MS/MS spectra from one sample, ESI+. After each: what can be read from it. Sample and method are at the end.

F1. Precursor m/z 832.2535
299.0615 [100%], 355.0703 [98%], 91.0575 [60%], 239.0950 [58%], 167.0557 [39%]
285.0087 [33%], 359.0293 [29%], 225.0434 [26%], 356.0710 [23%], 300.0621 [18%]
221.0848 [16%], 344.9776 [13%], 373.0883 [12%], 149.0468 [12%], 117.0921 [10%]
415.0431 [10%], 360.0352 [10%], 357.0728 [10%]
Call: Likely siloxane background ion. Eluted at 383 s.

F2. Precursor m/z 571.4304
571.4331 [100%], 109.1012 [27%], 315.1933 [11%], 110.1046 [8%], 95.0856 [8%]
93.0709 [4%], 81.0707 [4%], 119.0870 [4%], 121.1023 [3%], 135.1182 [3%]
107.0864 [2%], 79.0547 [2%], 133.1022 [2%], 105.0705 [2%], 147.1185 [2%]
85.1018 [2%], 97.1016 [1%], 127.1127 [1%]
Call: Fragments with one fitting formula: 133.1022 C10H13+, 127.1127 C8H15O+, 109.1012 C8H13+, 107.0864 C8H11+, 105.0705 C8H9+, 97.1016 C7H13+, 95.0856 C7H11+, 93.0709 C7H9+, 85.1018 C6H13+, 81.0707 C6H9+, 79.0547 C6H7+. Eluted at 393 s.

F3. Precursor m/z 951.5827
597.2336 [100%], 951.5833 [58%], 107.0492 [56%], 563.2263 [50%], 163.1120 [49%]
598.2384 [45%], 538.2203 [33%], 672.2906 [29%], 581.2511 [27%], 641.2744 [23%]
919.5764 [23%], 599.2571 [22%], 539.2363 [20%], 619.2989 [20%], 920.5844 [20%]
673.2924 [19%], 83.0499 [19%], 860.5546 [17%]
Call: Fragments with one fitting formula: 83.0499 C5H7O+. Eluted at 409 s.

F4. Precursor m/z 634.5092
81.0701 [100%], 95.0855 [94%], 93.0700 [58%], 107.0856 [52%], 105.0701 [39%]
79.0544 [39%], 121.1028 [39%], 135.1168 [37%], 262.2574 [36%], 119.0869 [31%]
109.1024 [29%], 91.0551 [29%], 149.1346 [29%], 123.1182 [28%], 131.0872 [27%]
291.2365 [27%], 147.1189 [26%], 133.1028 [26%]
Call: Fragments with one fitting formula: 135.1168 C10H15+, 107.0856 C8H11+, 105.0701 C8H9+, 95.0855 C7H11+, 93.0700 C7H9+, 91.0551 C7H7+, 81.0701 C6H9+, 79.0544 C6H7+. Often a marker: 91.0551 (benzyl or tropylium); isomers are possible. Eluted at 392 s.

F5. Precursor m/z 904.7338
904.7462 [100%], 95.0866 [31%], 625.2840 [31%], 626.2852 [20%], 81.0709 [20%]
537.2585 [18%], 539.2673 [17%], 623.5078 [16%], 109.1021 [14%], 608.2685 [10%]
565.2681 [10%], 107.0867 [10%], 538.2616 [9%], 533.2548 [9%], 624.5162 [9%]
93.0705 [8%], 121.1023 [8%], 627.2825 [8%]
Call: Fragments with one fitting formula: 109.1021 C8H13+, 93.0705 C7H9+, 81.0709 C6H9+. Eluted at 404 s.

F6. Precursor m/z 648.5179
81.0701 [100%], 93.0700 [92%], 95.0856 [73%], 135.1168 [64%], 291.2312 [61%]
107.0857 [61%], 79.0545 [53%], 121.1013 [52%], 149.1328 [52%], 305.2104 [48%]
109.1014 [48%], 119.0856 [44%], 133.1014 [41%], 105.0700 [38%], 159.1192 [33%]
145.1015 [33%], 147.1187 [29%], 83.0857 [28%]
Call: Ion formula probably C39H70NO6+. Eluted at 375 s.
Annotated peaks: 305.2104 = C19H29O3+; 291.2312 = C19H31O2+; 149.1328 = C11H17+; 145.1015 = C11H13+; 135.1168 = C10H15+; 133.1014 = C10H13+; 121.1013 = C9H13+; 119.0856 = C9H11+; 109.1014 = C8H13+; 107.0857 = C8H11+; 105.0700 = C8H9+; 95.0856 = C7H11+; 93.0700 = C7H9+; 83.0857 = C6H11+; 81.0701 = C6H9+; 79.0545 = C6H7+

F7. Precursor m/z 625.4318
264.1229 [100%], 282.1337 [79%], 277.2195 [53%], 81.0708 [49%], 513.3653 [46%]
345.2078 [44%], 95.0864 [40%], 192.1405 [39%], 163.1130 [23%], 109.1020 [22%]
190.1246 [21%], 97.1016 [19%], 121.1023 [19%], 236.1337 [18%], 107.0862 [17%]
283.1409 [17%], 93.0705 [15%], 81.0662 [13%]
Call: Fragments with one fitting formula: 109.1020 C8H13+, 107.0862 C8H11+, 97.1016 C7H13+, 95.0864 C7H11+, 93.0705 C7H9+, 81.0708 C6H9+. Eluted at 370 s.

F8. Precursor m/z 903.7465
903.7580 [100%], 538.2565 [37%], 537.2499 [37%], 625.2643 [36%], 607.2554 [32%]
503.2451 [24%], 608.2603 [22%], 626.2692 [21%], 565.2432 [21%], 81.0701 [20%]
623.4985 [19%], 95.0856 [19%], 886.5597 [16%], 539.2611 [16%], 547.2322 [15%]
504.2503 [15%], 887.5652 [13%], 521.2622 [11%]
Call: Ion formula probably C57H100NaO6+. This ion alone may not settle the call. Some main peaks are unassigned, so the spectrum may be mixed. Eluted at 418 s.

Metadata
Sample origin: Zea mays
Mass spectrometer: Q-Exactive
Preparation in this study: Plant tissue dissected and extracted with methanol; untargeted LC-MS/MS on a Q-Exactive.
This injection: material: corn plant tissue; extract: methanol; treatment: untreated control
Dataset: Corn-Bacillus Interaction V
